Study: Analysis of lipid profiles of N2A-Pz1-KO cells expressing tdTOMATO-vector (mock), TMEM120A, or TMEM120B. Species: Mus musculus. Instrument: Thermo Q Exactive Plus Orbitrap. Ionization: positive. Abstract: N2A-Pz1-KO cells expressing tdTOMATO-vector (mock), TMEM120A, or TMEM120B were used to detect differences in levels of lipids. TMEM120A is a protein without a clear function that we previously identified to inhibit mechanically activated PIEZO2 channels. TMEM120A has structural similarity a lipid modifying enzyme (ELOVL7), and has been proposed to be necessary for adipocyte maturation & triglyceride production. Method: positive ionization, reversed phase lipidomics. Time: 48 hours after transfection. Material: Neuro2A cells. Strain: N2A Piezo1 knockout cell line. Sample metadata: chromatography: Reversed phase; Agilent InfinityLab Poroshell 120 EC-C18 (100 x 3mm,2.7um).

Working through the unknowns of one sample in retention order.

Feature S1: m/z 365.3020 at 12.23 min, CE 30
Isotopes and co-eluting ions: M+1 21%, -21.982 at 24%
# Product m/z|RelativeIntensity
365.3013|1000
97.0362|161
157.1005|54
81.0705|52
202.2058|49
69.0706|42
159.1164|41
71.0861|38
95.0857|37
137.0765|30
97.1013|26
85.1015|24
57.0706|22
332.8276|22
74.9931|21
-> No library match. Formula: undetermined. Fragments with one fitting formula: 95.0857 C7H11+, 81.0705 C6H9+, 71.0861 C5H11+.

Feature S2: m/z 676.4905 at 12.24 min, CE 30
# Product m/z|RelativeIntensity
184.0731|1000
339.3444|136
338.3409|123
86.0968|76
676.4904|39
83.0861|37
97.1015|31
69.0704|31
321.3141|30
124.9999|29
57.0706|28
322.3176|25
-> Ion C36H71NO8P+, likely [M+H]+ of C36H70NO8P; structure open. Likely class: Glycerophospholipids. Estimated probability 0.93. The spectrum may be mixed.

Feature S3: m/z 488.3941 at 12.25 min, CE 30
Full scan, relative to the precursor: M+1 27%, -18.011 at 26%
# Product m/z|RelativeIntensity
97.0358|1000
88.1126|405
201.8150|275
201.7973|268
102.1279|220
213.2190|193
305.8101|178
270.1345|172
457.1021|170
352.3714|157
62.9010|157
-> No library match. Formula: undetermined. Fragments with one fitting formula: 102.1279 C6H16N+, 88.1126 C5H14N+.

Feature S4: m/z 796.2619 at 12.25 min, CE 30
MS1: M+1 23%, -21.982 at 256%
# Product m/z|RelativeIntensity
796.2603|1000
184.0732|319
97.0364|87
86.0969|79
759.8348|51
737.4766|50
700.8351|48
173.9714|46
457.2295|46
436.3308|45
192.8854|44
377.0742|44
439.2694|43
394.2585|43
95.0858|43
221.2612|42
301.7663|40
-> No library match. Formula: undetermined. Fragments with one fitting formula: 95.0858 C7H11+, 86.0969 C5H12N+.

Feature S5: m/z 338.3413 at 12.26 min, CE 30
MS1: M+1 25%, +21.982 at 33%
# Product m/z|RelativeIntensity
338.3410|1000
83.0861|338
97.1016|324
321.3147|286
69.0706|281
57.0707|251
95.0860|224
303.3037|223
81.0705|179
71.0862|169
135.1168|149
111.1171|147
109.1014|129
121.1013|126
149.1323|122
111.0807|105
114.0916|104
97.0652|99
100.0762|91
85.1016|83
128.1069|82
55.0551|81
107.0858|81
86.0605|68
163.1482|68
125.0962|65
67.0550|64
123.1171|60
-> Likely the lipid FA 22:1 amide (C22H43NO, [M+H]+). Estimated probability 0.85.

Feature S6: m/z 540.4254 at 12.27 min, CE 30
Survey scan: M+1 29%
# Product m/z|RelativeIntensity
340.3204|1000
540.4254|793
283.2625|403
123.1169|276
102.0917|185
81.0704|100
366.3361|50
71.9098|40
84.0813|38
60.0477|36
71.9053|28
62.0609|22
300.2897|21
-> Ion C31H58NO6+, likely [M+H]+ of C31H57NO6; structure open.

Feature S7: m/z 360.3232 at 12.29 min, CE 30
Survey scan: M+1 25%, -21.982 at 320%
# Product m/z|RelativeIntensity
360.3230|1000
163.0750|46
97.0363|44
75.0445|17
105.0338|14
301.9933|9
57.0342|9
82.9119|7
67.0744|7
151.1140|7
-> Composition C22H43NNaO+; not identified further. This ion alone may not settle the call.

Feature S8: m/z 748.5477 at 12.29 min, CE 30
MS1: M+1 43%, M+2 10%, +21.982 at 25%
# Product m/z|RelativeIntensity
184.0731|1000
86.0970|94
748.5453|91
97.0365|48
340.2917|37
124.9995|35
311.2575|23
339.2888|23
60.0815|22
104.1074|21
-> Tentatively the lipid PS O-34:1 (C40H78NO9P, [M+H]+). Estimated probability 0.60.

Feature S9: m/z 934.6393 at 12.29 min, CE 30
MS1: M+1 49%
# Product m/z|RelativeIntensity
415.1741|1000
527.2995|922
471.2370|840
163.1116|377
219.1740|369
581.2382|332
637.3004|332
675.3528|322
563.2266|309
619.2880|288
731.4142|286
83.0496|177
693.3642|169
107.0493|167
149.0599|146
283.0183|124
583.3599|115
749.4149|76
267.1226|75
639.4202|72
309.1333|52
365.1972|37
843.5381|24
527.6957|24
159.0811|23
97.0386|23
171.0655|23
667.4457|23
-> Best ion formula, uncertain: C56H88NO10+.

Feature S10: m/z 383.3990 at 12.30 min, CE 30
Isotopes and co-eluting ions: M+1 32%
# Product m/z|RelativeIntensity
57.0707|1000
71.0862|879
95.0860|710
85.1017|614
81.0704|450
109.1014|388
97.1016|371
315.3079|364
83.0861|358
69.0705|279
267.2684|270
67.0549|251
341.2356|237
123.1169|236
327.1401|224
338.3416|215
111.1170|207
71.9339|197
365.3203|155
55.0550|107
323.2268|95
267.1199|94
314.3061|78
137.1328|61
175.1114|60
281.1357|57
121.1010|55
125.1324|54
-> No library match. Formula: undetermined. Mass differences fit C2H7N to 338.3416. Fragments with one fitting formula: 95.0860 C7H11+, 85.1017 C6H13+, 81.0704 C6H9+.

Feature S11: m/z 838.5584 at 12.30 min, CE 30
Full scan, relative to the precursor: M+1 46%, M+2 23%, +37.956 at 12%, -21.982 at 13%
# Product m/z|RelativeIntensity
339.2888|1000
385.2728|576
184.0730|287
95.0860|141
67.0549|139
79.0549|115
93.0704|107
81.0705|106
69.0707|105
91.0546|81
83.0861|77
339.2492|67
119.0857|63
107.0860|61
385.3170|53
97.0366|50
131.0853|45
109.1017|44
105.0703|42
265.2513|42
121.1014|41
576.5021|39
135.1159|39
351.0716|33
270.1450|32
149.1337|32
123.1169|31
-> Composition C46H81NO10P+; not identified further. Estimated probability 0.99.

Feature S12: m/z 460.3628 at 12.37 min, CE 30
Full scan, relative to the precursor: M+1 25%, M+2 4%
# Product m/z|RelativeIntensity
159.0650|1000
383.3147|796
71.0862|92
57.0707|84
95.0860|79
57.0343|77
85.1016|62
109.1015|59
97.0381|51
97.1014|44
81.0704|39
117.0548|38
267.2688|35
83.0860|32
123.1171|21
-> Best ion formula, uncertain: C25H50NO6+.

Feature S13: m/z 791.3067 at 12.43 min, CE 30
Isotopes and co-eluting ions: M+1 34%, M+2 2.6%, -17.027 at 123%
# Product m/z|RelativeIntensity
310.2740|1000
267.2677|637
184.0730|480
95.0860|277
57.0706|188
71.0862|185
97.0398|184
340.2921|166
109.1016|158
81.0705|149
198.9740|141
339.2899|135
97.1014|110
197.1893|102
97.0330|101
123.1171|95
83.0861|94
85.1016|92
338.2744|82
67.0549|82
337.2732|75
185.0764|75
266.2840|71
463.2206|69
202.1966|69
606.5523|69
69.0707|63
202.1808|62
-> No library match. Formula: undetermined. Fragments with one fitting formula: 109.1016 C8H13+, 97.0398 C4H5N2O+, 95.0860 C7H11+.

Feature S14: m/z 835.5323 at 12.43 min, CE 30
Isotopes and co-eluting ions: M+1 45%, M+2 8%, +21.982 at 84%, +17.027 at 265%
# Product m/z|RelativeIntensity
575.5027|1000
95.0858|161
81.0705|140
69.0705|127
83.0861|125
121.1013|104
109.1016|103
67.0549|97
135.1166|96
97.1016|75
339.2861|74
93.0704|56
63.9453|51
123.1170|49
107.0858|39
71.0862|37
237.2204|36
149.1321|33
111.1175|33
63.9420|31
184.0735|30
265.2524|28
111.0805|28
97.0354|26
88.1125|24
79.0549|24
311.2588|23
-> Composition C43H80O13P+; not identified further.

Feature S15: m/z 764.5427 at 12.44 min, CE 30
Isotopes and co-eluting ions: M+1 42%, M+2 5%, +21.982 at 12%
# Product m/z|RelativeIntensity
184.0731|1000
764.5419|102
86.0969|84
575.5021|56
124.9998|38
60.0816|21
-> Best ion formula, uncertain: C40H79NO10P+. Estimated probability 0.59.
